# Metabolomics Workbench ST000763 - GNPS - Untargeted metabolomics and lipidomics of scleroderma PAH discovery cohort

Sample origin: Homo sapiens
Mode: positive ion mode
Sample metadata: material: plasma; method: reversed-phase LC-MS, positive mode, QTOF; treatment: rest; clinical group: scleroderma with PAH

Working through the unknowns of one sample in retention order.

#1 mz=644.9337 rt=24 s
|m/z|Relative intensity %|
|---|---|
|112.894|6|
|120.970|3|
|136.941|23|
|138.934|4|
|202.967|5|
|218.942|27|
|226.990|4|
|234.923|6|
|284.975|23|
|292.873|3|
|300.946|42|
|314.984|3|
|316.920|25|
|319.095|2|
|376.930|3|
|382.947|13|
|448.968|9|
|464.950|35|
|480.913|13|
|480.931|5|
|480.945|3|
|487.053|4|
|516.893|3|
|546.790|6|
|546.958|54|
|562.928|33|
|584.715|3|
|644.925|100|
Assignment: Likely inorganic or metal-containing ion.

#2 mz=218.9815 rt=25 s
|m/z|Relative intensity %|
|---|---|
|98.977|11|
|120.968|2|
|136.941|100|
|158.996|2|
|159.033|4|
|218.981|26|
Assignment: Likely inorganic or metal-containing ion.

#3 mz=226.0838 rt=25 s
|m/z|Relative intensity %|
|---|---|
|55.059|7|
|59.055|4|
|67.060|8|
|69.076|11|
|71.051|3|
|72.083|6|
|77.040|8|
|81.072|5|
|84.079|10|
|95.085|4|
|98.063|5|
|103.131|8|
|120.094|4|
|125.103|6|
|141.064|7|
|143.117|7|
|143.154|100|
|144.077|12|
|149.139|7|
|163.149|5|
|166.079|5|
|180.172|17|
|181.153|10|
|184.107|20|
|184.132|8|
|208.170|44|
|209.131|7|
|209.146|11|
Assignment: No confident formula. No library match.

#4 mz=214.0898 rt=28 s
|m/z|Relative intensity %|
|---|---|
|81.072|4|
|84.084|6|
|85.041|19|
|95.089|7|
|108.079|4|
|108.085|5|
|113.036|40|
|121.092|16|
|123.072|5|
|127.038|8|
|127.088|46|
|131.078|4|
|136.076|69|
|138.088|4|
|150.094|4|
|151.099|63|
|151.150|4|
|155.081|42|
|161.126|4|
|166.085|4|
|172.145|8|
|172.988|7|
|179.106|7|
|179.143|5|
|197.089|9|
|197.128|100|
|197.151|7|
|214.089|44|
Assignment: The ion is C10H16NO2S+. A better scan would help confirm this.

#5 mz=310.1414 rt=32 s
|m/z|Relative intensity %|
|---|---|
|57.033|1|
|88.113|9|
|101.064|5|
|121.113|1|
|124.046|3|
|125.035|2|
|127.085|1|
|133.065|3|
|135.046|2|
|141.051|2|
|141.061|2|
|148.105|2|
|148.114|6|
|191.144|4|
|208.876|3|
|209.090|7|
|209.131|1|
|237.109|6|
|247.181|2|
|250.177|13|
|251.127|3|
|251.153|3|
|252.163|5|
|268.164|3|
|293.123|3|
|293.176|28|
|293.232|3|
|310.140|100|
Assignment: Fragments with one fitting formula: 88.113 C5H14N+, 57.033 C3H5O+. No confident formula. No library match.

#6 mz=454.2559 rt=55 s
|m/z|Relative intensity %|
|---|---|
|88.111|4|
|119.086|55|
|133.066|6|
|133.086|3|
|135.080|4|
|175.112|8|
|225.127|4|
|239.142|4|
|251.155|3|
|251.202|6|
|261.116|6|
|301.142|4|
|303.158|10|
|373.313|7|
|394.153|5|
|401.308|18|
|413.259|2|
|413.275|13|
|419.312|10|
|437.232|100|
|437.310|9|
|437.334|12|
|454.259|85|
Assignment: Best ion formula, uncertain: C27H36NO5+.
Assigned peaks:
  m/z 119.086 C9H11+
  m/z 135.080 C9H11O+
  m/z 175.112 C12H15O+
  m/z 251.202 C16H27O2+
  m/z 301.142 C18H21O4+
  m/z 303.158 C18H23O4+
  m/z 437.232 C27H33O5+ (loss of NH3)
  m/z 454.259 C27H36NO5+ (precursor)

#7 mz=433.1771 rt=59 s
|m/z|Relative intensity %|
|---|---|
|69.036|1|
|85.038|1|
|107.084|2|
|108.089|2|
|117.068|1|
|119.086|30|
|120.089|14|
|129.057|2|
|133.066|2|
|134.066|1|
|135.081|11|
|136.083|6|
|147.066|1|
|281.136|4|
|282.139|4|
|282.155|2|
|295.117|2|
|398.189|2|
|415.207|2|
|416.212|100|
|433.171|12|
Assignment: Fragments with one fitting formula: 135.081 C9H11O+, 119.086 C9H11+. No confident formula. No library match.

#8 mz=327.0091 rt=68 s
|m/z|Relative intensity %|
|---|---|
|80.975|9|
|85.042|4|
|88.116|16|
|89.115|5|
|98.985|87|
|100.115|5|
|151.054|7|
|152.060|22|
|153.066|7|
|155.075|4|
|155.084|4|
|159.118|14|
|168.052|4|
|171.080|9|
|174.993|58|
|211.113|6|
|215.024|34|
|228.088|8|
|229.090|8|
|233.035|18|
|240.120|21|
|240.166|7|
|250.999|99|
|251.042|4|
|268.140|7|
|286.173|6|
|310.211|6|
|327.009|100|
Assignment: Ion C9H19Cl3O4P+, likely [M+H]+ of C9H18Cl3O4P; structure open.

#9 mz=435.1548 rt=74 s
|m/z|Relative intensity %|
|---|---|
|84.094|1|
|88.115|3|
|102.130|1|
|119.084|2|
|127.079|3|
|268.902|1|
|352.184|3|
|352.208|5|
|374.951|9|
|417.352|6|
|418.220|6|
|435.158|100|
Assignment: Best ion formula, uncertain: C24H28KO5+. Another ion of the same compound would help confirm this.

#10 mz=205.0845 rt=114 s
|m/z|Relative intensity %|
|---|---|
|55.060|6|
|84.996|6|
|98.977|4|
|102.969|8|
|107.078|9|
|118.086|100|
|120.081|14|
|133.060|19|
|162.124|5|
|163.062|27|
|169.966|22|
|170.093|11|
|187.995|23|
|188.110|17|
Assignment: No confident formula. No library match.

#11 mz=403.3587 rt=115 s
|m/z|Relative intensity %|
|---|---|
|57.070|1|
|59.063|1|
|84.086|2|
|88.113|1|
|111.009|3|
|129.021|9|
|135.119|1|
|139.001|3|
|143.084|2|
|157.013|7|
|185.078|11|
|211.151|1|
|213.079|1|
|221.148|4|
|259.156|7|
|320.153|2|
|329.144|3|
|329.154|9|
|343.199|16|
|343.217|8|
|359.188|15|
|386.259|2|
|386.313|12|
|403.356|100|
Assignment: Fragments with one fitting formula: 88.113 C5H14N+, 57.070 C4H9+. No confident formula. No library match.

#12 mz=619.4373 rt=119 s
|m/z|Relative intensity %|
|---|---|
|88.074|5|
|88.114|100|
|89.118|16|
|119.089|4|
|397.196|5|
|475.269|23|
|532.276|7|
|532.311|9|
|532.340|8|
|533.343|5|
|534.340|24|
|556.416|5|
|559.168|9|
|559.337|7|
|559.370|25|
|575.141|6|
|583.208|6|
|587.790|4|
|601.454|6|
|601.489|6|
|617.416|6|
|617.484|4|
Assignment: Best ion formula, uncertain: C31H64NaO10+. Another ion of the same compound would help confirm this.

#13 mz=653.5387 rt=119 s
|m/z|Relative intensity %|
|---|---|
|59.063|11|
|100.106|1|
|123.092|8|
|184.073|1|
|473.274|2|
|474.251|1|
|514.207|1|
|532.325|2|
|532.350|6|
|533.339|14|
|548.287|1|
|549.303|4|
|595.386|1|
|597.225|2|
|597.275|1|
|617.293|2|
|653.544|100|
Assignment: Best ion formula, uncertain: C38H73N2O6+. Another ion of the same compound would help confirm this.

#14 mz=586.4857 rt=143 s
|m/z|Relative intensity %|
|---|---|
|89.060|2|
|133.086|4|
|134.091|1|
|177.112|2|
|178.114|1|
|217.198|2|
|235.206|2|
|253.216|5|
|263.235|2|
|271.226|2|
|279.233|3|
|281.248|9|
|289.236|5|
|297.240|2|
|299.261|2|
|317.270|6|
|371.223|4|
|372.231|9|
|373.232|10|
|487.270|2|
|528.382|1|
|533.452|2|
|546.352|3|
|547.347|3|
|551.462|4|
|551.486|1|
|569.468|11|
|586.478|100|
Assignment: Fragments with one fitting formula: 89.060 C4H9O2+. Possible markers: 89.060 (polyethylene glycol unit). No confident formula. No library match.

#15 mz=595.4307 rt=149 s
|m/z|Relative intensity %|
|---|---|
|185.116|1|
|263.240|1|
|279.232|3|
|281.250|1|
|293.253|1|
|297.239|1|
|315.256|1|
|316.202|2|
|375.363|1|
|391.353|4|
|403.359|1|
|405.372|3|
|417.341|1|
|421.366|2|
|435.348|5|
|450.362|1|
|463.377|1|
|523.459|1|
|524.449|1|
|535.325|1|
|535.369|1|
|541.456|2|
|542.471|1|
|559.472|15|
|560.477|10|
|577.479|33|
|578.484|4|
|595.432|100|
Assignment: Best ion formula, uncertain: C36H60NaO5+. Another ion of the same compound would help confirm this.

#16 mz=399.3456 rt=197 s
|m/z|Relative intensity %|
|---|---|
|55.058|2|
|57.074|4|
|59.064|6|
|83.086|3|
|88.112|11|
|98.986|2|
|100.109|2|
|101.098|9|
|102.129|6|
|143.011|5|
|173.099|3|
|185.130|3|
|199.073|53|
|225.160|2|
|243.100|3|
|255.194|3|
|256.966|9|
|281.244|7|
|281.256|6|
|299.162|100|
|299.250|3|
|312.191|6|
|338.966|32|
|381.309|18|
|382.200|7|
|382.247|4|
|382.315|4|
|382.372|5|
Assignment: Best ion formula, uncertain: C24H47O4+. Another ion of the same compound would help confirm this.

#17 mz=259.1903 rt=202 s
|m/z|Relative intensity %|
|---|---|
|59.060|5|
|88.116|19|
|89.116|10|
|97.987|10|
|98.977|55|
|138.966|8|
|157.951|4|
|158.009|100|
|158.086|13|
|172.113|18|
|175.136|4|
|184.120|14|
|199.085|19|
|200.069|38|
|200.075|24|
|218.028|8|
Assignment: Fragments with one fitting formula: 59.060 C2H7N2+. No confident formula. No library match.

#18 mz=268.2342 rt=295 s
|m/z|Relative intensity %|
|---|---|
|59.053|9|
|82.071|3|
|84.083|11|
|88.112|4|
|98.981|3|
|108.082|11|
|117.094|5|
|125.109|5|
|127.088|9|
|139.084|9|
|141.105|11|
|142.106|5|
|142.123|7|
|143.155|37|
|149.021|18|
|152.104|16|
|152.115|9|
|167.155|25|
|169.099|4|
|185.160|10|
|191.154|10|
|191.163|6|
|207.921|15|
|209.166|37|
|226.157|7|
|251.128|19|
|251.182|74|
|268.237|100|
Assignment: Fragments with one fitting formula: 88.112 C5H14N+. No confident formula. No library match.

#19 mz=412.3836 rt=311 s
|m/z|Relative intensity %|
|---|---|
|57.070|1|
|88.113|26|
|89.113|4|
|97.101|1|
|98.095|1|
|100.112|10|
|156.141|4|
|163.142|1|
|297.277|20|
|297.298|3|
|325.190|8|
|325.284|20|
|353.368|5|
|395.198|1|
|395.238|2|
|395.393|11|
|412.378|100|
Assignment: Fragments with one fitting formula: 100.112 C6H14N+, 88.113 C5H14N+. No confident formula. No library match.
